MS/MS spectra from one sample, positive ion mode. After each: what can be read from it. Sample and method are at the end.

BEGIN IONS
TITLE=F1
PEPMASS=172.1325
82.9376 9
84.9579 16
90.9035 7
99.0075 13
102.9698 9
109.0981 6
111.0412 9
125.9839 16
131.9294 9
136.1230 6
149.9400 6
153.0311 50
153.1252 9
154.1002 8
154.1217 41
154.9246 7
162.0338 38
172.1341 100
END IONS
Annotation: The ion is C9H18NO2+. This scan alone may not settle the call. RT 110 s.

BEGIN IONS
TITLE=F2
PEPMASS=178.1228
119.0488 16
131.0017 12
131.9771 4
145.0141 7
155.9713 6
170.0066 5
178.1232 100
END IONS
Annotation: The ion is C11H16NO+. This scan alone may not settle the call. RT 112 s.

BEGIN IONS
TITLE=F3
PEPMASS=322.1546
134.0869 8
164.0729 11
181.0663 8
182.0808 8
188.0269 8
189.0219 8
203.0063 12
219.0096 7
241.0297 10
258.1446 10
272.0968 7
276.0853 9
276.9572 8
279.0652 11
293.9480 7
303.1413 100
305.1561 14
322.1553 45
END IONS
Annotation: Best ion formula, uncertain: C19H20N3O2+. This scan alone may not settle the call. RT 118 s.

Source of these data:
Organism: Homo sapiens
Instrument: maXis
Study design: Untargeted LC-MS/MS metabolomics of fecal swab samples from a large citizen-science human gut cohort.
Clinical group: healthy
Material: feces
Extract: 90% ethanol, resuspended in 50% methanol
Dataset: AmericanGut3K dataset
Repository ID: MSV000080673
